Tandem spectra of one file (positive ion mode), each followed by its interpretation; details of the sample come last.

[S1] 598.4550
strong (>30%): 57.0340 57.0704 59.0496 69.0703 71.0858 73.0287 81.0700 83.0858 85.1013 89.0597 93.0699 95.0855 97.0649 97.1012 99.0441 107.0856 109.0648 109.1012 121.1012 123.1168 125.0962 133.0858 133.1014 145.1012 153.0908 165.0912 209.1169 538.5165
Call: Ion formula probably C30H64NO10+. This scan alone may not settle the call. RT = 6.0 min.
Annotated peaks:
  209.1169: C12H17O3+
  165.0912: C10H13O2+
  153.0908: C9H13O2+
  145.1012: C11H13+
  123.1168: C9H15+
  109.1012: C8H13+
  109.0648: C7H9O+
  107.0856: C8H11+
  99.0441: C5H7O2+
  97.1012: C7H13+
  97.0649: C6H9O+
  95.0855: C7H11+
  93.0699: C7H9+
  89.0597: C4H9O2+
  85.1013: C6H13+
  83.0858: C6H11+
  81.0700: C6H9+
  73.0287: C3H5O2+
  71.0858: C5H11+
  69.0703: C5H9+
  59.0496: C3H7O+
  57.0704: C4H9+
  57.0340: C3H5O+

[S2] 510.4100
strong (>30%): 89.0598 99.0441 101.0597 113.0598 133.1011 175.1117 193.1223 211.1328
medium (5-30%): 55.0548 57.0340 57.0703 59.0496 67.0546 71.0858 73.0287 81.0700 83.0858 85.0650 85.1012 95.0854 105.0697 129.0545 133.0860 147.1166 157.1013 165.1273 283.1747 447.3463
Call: Small ions: 157.1013 C12H13+, 147.1166 C11H15+, 105.0697 C8H9+, 95.0854 C7H11+, 89.0598 C4H9O2+, 85.1012 C6H13+, 83.0858 C6H11+, 81.0700 C6H9+, 73.0287 C3H5O2+, 71.0858 C5H11+, 67.0546 C5H7+, 59.0496 C3H7O+, 57.0703 C4H9+, 57.0340 C3H5O+, 55.0548 C4H7+. RT = 6.0 min

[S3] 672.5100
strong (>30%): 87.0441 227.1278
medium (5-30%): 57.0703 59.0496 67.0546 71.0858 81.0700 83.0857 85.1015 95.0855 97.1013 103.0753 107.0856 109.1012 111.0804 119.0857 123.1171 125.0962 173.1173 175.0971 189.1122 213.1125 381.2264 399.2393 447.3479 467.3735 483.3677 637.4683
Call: Candidate ion formulas, none certain: C41H71NO4P+, score 0.18. Small ions: 123.1171 C9H15+, 119.0857 C9H11+, 109.1012 C8H13+, 107.0856 C8H11+, 97.1013 C7H13+, 95.0855 C7H11+, 87.0441 C4H7O2+, 85.1015 C6H13+, 83.0857 C6H11+, 81.0700 C6H9+, 71.0858 C5H11+, 67.0546 C5H7+, 59.0496 C3H7O+, 57.0703 C4H9+. RT = 6.0 min

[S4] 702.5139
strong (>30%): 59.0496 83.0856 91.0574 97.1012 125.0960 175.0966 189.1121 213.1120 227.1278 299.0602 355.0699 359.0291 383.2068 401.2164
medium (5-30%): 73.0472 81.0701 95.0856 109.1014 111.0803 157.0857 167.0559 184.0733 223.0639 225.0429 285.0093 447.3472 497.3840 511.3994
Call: Ion formula probably C38H72NO10+. RT = 6.1 min.
Annotated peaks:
  511.3994: C30H55O6+
  497.3840: C29H53O6+
  401.2164: C20H33O8+
  383.2068: C20H31O7+
  227.1278: C12H19O4+
  225.0429: C13H7NO3+•
  223.0639: C14H9NO2+•
  213.1120: C11H17O4+
  189.1121: C9H17O4+
  184.0733: C9H12O4+•
  175.0966: C8H15O4+
  167.0559: C5H11O6+
  157.0857: C8H13O3+
  111.0803: C7H11O+
  109.1014: C8H13+
  97.1012: C7H13+
  95.0856: C7H11+
  83.0856: C6H11+
  81.0701: C6H9+
  59.0496: C3H7O+

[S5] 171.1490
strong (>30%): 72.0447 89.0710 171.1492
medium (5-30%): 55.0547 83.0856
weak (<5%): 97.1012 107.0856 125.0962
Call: Likely formula C9H18N2O ([M+H]+, ion C9H19N2O+). RT = 6.1 min.
Annotated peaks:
  171.1492: precursor
  97.1012: C7H13+ loss of C2H6N2O
  89.0710: C3H9N2O+ loss of C6H10
  83.0856: C6H11+ loss of C3H8N2O
  72.0447: C3H6NO+ loss of C6H13N
  55.0547: C4H7+
Possible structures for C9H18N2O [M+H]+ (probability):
  3-Cyclohexyl-1,1-dimethylurea, CN(C)C(=O)NC1CCCCC1, p=0.28
  other, p=0.72

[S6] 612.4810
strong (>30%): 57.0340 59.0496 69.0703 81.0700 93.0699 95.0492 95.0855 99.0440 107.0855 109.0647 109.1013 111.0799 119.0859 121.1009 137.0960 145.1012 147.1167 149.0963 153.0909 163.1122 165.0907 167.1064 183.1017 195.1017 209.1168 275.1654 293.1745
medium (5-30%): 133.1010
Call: Ion formula probably C35H66NO7+. RT = 6.1 min.
Annotated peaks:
  293.1745: C17H25O4+
  275.1654: C17H23O3+
  209.1168: C12H17O3+
  195.1017: C11H15O3+
  183.1017: C10H15O3+
  167.1064: C10H15O2+
  165.0907: C10H13O2+
  163.1122: C11H15O+
  153.0909: C9H13O2+
  149.0963: C10H13O+
  147.1167: C11H15+
  145.1012: C11H13+
  137.0960: C9H13O+
  119.0859: C9H11+
  111.0799: C7H11O+
  109.1013: C8H13+
  109.0647: C7H9O+
  107.0855: C8H11+
  99.0440: C5H7O2+
  95.0855: C7H11+
  95.0492: C6H7O+
  93.0699: C7H9+
  81.0700: C6H9+
  69.0703: C5H9+
  59.0496: C3H7O+
  57.0340: C3H5O+

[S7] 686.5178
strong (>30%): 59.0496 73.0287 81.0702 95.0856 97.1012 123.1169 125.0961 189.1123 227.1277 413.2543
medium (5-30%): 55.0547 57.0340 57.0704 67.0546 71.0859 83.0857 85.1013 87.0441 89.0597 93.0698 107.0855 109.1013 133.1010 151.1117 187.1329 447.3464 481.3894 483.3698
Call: Ion formula probably C38H72NO9+. RT = 6.1 min.
Annotated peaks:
  483.3698: C28H51O6+
  481.3894: C29H53O5+
  413.2543: C22H37O7+
  227.1277: C12H19O4+
  189.1123: C9H17O4+
  187.1329: C10H19O3+
  151.1117: C10H15O+
  123.1169: C9H15+
  109.1013: C8H13+
  107.0855: C8H11+
  97.1012: C7H13+
  95.0856: C7H11+
  93.0698: C7H9+
  87.0441: C4H7O2+
  85.1013: C6H13+
  83.0857: C6H11+
  81.0702: C6H9+
  73.0287: C3H5O2+
  71.0859: C5H11+
  67.0546: C5H7+
  59.0496: C3H7O+
  57.0704: C4H9+
  57.0340: C3H5O+
  55.0547: C4H7+

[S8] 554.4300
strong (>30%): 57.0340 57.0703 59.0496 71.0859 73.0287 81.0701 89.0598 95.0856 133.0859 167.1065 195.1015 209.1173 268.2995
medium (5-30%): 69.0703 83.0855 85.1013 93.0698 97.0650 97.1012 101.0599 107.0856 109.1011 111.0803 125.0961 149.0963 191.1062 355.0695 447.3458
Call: Small ions: 109.1011 C8H13+, 107.0856 C8H11+, 101.0599 C5H9O2+, 97.1012 C7H13+, 97.0650 C6H9O+, 95.0856 C7H11+, 93.0698 C7H9+, 89.0598 C4H9O2+, 85.1013 C6H13+, 83.0855 C6H11+, 81.0701 C6H9+, 73.0287 C3H5O2+, 71.0859 C5H11+, 69.0703 C5H9+, 59.0496 C3H7O+, 57.0703 C4H9+, 57.0340 C3H5O+. RT = 6.1 min

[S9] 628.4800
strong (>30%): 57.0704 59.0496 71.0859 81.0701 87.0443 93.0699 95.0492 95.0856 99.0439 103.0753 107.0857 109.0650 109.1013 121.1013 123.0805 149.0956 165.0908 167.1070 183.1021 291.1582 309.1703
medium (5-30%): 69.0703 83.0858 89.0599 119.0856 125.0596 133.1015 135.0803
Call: Ion formula probably C35H66NO8+. RT = 6.1 min.
Annotated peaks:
  309.1703: C17H25O5+
  291.1582: C17H23O4+
  183.1021: C10H15O3+
  167.1070: C10H15O2+
  165.0908: C10H13O2+
  149.0956: C10H13O+
  135.0803: C9H11O+
  125.0596: C7H9O2+
  119.0856: C9H11+
  109.1013: C8H13+
  109.0650: C7H9O+
  107.0857: C8H11+
  103.0753: C5H11O2+
  99.0439: C5H7O2+
  95.0856: C7H11+
  95.0492: C6H7O+
  93.0699: C7H9+
  87.0443: C4H7O2+
  83.0858: C6H11+
  81.0701: C6H9+
  71.0859: C5H11+
  69.0703: C5H9+
  59.0496: C3H7O+
  57.0704: C4H9+

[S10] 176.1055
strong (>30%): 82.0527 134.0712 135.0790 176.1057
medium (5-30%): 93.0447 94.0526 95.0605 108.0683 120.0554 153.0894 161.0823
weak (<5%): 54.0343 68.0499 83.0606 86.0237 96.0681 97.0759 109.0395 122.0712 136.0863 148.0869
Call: Small ions: 120.0554 C6H6N3+. RT = 6.1 min

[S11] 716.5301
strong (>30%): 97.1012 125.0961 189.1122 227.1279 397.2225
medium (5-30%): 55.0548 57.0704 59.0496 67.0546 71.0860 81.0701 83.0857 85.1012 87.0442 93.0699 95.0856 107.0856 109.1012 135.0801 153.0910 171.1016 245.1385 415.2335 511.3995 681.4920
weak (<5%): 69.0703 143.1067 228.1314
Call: Ion formula probably C39H74NO10+. RT = 6.1 min.
Annotated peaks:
  681.4920: C39H69O9+ loss of H2O + NH3
  511.3995: C30H55O6+
  415.2335: C21H35O8+
  245.1385: C12H21O5+
  227.1279: C12H19O4+
  189.1122: C9H17O4+
  171.1016: C9H15O3+
  153.0910: C9H13O2+
  143.1067: C8H15O2+
  135.0801: C9H11O+
  109.1012: C8H13+
  107.0856: C8H11+
  97.1012: C7H13+
  95.0856: C7H11+
  93.0699: C7H9+
  87.0442: C4H7O2+
  85.1012: C6H13+
  83.0857: C6H11+
  81.0701: C6H9+
  71.0860: C5H11+
  69.0703: C5H9+
  67.0546: C5H7+
  59.0496: C3H7O+
  57.0704: C4H9+
  55.0548: C4H7+

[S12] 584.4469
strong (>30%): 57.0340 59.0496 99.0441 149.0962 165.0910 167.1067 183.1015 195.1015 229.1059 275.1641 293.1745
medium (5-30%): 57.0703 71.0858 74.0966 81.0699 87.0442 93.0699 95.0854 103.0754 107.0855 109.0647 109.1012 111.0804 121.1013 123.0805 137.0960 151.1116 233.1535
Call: Ion formula probably C33H62NO7+. RT = 6.1 min.
Annotated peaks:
  293.1745: C17H25O4+
  275.1641: C17H23O3+
  233.1535: C15H21O2+
  229.1059: C11H17O5+
  195.1015: C11H15O3+
  183.1015: C10H15O3+
  167.1067: C10H15O2+
  165.0910: C10H13O2+
  151.1116: C10H15O+
  149.0962: C10H13O+
  137.0960: C9H13O+
  111.0804: C7H11O+
  109.1012: C8H13+
  109.0647: C7H9O+
  107.0855: C8H11+
  103.0754: C5H11O2+
  99.0441: C5H7O2+
  95.0854: C7H11+
  93.0699: C7H9+
  87.0442: C4H7O2+
  81.0699: C6H9+
  74.0966: C4H12N+
  71.0858: C5H11+
  59.0496: C3H7O+
  57.0703: C4H9+
  57.0340: C3H5O+

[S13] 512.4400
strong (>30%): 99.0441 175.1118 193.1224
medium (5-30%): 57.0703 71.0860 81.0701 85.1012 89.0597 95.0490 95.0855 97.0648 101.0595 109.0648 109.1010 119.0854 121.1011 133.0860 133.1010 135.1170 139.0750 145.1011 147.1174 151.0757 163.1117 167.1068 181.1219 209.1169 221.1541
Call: Candidate ion formulas, none certain: C29H58N3O4+, score 0.13. Small ions: 147.1174 C11H15+, 145.1011 C11H13+, 135.1170 C10H15+, 119.0854 C9H11+, 109.1010 C8H13+, 95.0855 C7H11+, 89.0597 C4H9O2+, 85.1012 C6H13+, 81.0701 C6H9+, 71.0860 C5H11+, 57.0703 C4H9+. RT = 6.1 min

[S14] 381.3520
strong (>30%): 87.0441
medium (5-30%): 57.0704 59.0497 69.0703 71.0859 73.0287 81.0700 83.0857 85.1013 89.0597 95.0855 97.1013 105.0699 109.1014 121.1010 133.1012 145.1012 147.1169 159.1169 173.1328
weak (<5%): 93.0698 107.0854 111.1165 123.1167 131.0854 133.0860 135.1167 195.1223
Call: Ion formula probably C28H45+. This scan alone may not settle the call. Some main peaks are unassigned, so the spectrum may be mixed. RT = 6.1 min

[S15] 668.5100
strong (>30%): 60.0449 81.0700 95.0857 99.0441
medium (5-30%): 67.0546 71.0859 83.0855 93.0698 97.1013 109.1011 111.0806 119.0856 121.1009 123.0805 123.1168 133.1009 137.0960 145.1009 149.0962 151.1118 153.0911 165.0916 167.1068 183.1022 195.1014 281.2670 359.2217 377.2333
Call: Ion formula probably C38H70NO8+. RT = 6.2 min.
Annotated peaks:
  359.2217: C22H31O4+
  195.1014: C11H15O3+
  183.1022: C10H15O3+
  167.1068: C10H15O2+
  165.0916: C10H13O2+
  153.0911: C9H13O2+
  151.1118: C10H15O+
  149.0962: C10H13O+
  145.1009: C11H13+
  137.0960: C9H13O+
  123.1168: C9H15+
  119.0856: C9H11+
  111.0806: C7H11O+
  109.1011: C8H13+
  99.0441: C5H7O2+
  97.1013: C7H13+
  95.0857: C7H11+
  93.0698: C7H9+
  83.0855: C6H11+
  81.0700: C6H9+
  71.0859: C5H11+
  67.0546: C5H7+

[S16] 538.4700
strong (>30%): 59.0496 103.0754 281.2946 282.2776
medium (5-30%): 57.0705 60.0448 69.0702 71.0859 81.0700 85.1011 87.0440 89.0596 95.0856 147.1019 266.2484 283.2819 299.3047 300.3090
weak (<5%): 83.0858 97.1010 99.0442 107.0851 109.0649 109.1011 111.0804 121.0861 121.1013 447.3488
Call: Ion formula probably C29H64NO7+. This scan alone may not settle the call. RT = 6.2 min.
Annotated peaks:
  282.2776: C18H36NO+
  266.2484: C17H32NO+
  147.1019: C7H15O3+
  111.0804: C7H11O+
  109.0649: C7H9O+
  103.0754: C5H11O2+
  97.1010: C7H13+
  95.0856: C7H11+
  87.0440: C4H7O2+
  85.1011: C6H13+
  83.0858: C6H11+
  81.0700: C6H9+
  71.0859: C5H11+
  69.0702: C5H9+
  59.0496: C3H7O+
  57.0705: C4H9+

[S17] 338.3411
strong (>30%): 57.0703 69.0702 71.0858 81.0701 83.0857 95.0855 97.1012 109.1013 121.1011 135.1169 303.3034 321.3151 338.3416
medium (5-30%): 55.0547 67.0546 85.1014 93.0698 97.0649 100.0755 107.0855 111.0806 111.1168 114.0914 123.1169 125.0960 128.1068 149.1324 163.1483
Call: Likely formula C22H43NO ([M+H]+, ion C22H44NO+). RT = 6.2 min.
Annotated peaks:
  338.3416: precursor
  321.3151: C22H41O+ loss of NH3
  303.3034: C22H39+ loss of H2O + NH3
  163.1483: C12H19+
  149.1324: C11H17+
  135.1169: C10H15+
  128.1068: C7H14NO+
  123.1169: C9H15+
  114.0914: C6H12NO+
  111.1168: C8H15+
  111.0806: C7H11O+
  109.1013: C8H13+
  107.0855: C8H11+
  100.0755: C5H10NO+
  97.1012: C7H13+
  97.0649: C6H9O+
  95.0855: C7H11+
  93.0698: C7H9+
  85.1014: C6H13+
  83.0857: C6H11+
  81.0701: C6H9+
  71.0858: C5H11+
  69.0702: C5H9+
  67.0546: C5H7+
  57.0703: C4H9+
  55.0547: C4H7+

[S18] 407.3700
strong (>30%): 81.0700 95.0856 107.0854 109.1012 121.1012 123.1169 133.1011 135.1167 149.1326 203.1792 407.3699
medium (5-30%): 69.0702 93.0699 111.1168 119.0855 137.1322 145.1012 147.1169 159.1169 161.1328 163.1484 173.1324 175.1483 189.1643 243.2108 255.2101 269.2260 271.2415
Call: Small ions: 173.1324 C13H17+, 163.1484 C12H19+, 161.1328 C12H17+, 159.1169 C12H15+, 149.1326 C11H17+, 147.1169 C11H15+, 145.1012 C11H13+, 137.1322 C10H17+, 135.1167 C10H15+, 123.1169 C9H15+, 119.0855 C9H11+, 111.1168 C8H15+, 109.1012 C8H13+, 107.0854 C8H11+, 95.0856 C7H11+, 93.0699 C7H9+, 81.0700 C6H9+, 69.0702 C5H9+. RT = 6.2 min

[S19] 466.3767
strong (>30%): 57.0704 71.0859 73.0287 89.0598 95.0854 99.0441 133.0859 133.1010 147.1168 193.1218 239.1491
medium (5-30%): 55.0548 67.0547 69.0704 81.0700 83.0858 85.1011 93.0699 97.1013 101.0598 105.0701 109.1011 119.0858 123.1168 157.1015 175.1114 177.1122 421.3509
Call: Ion formula probably C24H52NO7+. This scan alone may not settle the call. RT = 6.2 min.
Annotated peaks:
  421.3509: C23H49O6+ loss of CH3NO
  239.1491: C10H23O6+
  193.1218: C12H17O2+
  175.1114: C12H15O+
  157.1015: C12H13+
  147.1168: C11H15+
  123.1168: C9H15+
  119.0858: C9H11+
  109.1011: C8H13+
  105.0701: C8H9+
  101.0598: C5H9O2+
  99.0441: C5H7O2+
  97.1013: C7H13+
  95.0854: C7H11+
  93.0699: C7H9+
  85.1011: C6H13+
  83.0858: C6H11+
  81.0700: C6H9+
  73.0287: C3H5O2+
  71.0859: C5H11+
  69.0704: C5H9+
  67.0547: C5H7+
  57.0704: C4H9+
  55.0548: C4H7+
Possible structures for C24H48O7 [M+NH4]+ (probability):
  CCCCCCCCCCCCCC(=O)OCCOCCOCCOCCOCCO, p=0.04
  CCCCCCCCCCCCCOCCOCCOCCOCCOCCOC=O (in silico), p=0.04
  CCCCCCCCCCCCOCCOCCOCCOCCOCCOC(C)=O, p=0.03
  other, p=0.89

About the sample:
Source: Homo sapiens
Acquired on: Q Exactive
Preparation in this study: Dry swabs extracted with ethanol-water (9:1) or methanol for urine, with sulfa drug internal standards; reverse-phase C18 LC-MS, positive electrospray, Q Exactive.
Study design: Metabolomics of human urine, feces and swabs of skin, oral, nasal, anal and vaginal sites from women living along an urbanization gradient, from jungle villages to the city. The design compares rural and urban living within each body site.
Run details: method: C18 positive ESI, Q Exactive; clinical group: healthy; extract: ethanol-water (9:1); material: anal region
Project: Amerindians UrbanizationGradient
